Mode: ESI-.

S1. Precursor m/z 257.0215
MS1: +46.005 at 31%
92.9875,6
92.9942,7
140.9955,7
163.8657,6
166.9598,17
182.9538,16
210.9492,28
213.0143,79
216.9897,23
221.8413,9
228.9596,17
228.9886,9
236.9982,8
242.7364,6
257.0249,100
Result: Likely nickel adduct ion: NiC6H16N2O3Cl-. (p = 0.73). RT 2.2 min.

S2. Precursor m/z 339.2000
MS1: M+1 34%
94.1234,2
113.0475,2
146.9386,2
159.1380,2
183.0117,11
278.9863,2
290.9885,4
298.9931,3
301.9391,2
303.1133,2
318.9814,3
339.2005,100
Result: Likely formula C19H32O3S ([M-H]-, ion C19H31O3S-). RT 2.2 min.

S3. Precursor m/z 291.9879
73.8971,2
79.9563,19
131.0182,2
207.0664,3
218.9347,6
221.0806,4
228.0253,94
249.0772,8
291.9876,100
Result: Likely formula C8H5F6NO2S ([M-H]-, ion C8H4F6NO2S-). A better scan would help confirm this. (p = 0.70). RT 2.0 min.
Structure candidates for C8H5F6NO2S [M-H]-, most likely first: 3,5-bis(trifluoromethyl)benzenesulfonamide, NS(=O)(=O)c1cc(C(F)(F)F)cc(C(F)(F)F)c1 7%; 1-(sulfinoamino)-3,5-bis(trifluoromethyl)benzene, O=S(O)Nc1cc(C(F)(F)F)cc(C(F)(F)F)c1 4%; other 89%
Annotated peaks: 228.0253 C8H4F6N- (loss of O2S); 291.9876 C8H4F6NO2S- (precursor)

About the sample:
Species: Mus musculus
Acquired on: Thermo Q Exactive HF-X Orbitrap
Study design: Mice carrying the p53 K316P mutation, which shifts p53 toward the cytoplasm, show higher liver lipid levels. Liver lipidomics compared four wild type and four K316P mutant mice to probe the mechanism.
Preparation in this study: Flash-frozen liver crushed, extracted with water/methanol/MTBE with EquiSplash internal standard, reconstituted in IPA; RP C18 BEH LC, positive/negative switching, top 5 DDA on Q Exactive.
Strain: C57BL/6J
Material: liver
Method: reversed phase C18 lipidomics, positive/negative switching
Genotype: p53 K316P mutant
Extract: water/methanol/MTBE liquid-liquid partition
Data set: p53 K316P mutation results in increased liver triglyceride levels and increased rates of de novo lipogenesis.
